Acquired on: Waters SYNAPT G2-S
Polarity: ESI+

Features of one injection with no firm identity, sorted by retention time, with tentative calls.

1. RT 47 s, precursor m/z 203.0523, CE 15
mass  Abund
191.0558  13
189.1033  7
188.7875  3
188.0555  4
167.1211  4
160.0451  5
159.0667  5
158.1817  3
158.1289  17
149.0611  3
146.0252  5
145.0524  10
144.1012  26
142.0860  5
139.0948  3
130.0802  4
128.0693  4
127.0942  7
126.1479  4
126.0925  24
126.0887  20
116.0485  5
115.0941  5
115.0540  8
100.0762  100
Ion formula probably C6H12NaO6+. The call may need more than this one scan. Some main peaks are unassigned, so the spectrum may be mixed. The spectrum may be mixed.

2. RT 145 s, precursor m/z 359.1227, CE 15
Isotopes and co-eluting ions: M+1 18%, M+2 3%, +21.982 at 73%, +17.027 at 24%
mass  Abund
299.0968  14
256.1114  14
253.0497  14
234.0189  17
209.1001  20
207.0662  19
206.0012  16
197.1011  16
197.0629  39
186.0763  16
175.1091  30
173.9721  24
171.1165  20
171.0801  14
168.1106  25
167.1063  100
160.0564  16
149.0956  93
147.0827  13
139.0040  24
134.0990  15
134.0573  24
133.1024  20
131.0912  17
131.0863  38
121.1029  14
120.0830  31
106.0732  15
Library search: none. No formula scored well.

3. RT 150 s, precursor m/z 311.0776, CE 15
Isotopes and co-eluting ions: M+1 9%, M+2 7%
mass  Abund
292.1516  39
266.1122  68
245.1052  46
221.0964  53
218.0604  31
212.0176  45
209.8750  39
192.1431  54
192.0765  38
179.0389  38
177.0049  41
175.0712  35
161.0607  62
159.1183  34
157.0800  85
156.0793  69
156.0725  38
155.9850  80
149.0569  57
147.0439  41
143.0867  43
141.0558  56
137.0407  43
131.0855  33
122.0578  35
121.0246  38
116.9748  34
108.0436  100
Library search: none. No formula scored well.

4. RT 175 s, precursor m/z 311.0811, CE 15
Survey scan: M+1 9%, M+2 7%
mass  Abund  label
311.0818  81  C12H15N4O4S+ precursor
278.3327  60
273.1257  29
245.1054  39  C12H13N4O2+
227.1425  25
223.1157  47
215.8309  28
212.9339  28
209.0741  33  C10H13N2OS+
205.1087  27  C10H13N4O+
202.8707  33
200.1468  24
175.0723  22  C6H11N2O4+
173.9980  28
157.0493  38  C7H9O4+
156.0780  100
155.9533  20
155.0284  27  C6H7N2OS+
154.0634  99
151.1319  21
145.9745  36
142.9909  20  C4H3N2O2S+
139.9805  43
137.9633  32
126.0636  24
120.0813  47  C8H10N+
108.0449  59  C6H6NO+
100.0398  27  C4H6NO2+
[M+H]+ of C12H14N4O4S; best candidate, uncertain: Sulfadimethoxine, COc1cc(NS(=O)(=O)c2ccc(N)cc2)nc(OC)n1. (p = 0.56).
Ranked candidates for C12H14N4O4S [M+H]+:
  Sulfadimethoxine, COc1cc(NS(=O)(=O)c2ccc(N)cc2)nc(OC)n1 (0.56)
  Sulfadoxine, COc1ncnc(NS(=O)(=O)c2ccc(N)cc2)c1OC (0.17)
  sulphamoprine, COc1cc(OC)nc(NS(=O)(=O)c2ccc(N)cc2)n1 (0.07)
  not listed (0.20)

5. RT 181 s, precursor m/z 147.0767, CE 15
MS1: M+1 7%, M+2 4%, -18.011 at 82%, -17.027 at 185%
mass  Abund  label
131.0464  100  C4H7N2O3+
119.0857  79
Ion formula probably C5H11N2O3+. May be an in-source fragment. (p = 0.73)

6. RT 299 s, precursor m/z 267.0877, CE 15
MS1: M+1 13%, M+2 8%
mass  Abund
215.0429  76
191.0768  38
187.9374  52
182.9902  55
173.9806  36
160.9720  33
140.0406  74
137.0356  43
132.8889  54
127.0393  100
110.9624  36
Ion formula probably C13H15O6+. May be an in-source fragment. Some main peaks are unassigned, so the spectrum may be mixed.

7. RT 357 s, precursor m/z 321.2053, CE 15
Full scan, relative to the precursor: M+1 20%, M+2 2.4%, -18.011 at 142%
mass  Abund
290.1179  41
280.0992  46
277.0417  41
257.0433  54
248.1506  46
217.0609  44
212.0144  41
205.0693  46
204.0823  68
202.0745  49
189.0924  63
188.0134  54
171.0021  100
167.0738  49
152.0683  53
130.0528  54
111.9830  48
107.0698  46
Ion formula probably C19H29O4+. Another ion of the same compound would help confirm this. Some main peaks are unassigned, so the spectrum may be mixed.

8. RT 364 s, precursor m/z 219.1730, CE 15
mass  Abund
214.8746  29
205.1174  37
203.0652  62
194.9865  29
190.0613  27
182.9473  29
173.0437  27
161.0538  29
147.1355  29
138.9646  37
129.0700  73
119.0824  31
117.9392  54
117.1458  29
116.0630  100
Ion formula probably C15H23O+. This scan alone may not settle the call. Some main peaks are unassigned, so the spectrum may be mixed. The spectrum may be mixed.

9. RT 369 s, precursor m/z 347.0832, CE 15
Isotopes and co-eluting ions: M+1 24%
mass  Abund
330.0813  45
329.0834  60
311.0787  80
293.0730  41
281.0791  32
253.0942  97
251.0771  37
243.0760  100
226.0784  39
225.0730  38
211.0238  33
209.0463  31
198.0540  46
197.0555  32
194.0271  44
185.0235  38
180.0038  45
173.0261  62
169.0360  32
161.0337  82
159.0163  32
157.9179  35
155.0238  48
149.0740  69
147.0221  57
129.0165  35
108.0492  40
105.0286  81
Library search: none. Candidate ion formulas, none certain: C12H19N4O4S2+ (95% of fragment height).

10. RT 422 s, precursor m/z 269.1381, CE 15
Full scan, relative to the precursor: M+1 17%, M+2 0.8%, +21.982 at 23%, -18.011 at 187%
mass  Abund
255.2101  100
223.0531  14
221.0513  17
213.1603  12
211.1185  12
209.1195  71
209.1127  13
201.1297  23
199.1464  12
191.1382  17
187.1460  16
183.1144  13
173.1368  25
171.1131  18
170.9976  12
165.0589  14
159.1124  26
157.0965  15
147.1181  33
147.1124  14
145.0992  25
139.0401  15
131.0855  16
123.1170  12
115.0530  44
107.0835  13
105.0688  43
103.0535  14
The ion is C14H21O5+. Another ion of the same compound would help confirm this. Some main peaks are unassigned, so the spectrum may be mixed.

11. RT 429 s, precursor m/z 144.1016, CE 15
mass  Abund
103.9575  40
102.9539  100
Ion formula probably C7H14NO2+. This scan alone may not settle the call. Some main peaks are unassigned, so the spectrum may be mixed. The spectrum may be mixed.

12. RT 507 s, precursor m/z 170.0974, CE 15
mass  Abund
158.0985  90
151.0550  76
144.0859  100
The ion is C12H12N+. This scan alone may not settle the call. Some main peaks are unassigned, so the spectrum may be mixed. The spectrum may be mixed.

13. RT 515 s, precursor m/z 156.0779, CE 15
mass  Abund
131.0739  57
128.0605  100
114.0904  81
The ion is C6H10N3O2+. May be an in-source fragment. Some main peaks are unassigned, so the spectrum may be mixed. The spectrum may be mixed.

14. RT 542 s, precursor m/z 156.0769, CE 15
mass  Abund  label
142.0967  100
113.0712  100  C5H9N2O+
Ion formula probably C6H10N3O2+. May be an in-source fragment. (p = 0.83) The spectrum may be mixed.

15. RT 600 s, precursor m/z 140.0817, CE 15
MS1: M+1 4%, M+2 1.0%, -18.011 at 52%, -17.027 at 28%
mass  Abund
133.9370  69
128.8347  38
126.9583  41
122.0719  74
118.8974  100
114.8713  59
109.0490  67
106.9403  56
Ion formula probably C6H10N3O+. Some main peaks are unassigned, so the spectrum may be mixed.

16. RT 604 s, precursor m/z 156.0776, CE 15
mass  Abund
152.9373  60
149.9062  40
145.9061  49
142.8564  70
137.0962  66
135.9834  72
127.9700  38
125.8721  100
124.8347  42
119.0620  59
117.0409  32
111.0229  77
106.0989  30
The ion is C6H10N3O2+. This scan alone may not settle the call. Some main peaks are unassigned, so the spectrum may be mixed. The spectrum may be mixed.

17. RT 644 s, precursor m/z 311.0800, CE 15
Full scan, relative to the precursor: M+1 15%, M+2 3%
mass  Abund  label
302.9222  10
281.0462  11
276.2855  8
267.2106  8
262.7499  9
259.7079  9
252.7644  10
246.7822  13
245.0995  9
242.0670  10
189.0556  13
173.0566  11  C6H9N2O4+
156.1213  10
156.0767  100  C6H10N3O2+
156.0104  13
155.0663  13
154.0595  21
145.0630  23
143.9829  9
141.1566  12
141.0525  12
139.0382  9  C7H7O3+
130.9653  8
118.0560  9
114.8415  8
111.0191  10  C4H3N2O2+
109.0467  12
108.0446  47  C6H6NO+
[M+H]+ of C12H14N4O4S; best candidate, uncertain: Sulfadimethoxine, COc1cc(NS(=O)(=O)c2ccc(N)cc2)nc(OC)n1. Class: Benzene and substituted derivatives. (p = 0.62).
Ranked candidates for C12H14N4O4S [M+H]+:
  Sulfadimethoxine, COc1cc(NS(=O)(=O)c2ccc(N)cc2)nc(OC)n1 (0.62)
  Sulfadoxine, COc1ncnc(NS(=O)(=O)c2ccc(N)cc2)c1OC (0.12)
  sulphamoprine, COc1cc(OC)nc(NS(=O)(=O)c2ccc(N)cc2)n1 (0.10)
  not listed (0.16)

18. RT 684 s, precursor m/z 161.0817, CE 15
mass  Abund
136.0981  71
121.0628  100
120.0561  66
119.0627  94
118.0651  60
Ion formula probably C8H9N4+. The spectrum may be mixed.

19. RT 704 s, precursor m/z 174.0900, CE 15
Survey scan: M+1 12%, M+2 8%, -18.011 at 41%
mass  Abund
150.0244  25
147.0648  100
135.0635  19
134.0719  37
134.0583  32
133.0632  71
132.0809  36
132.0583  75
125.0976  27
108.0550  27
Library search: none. No formula scored well.
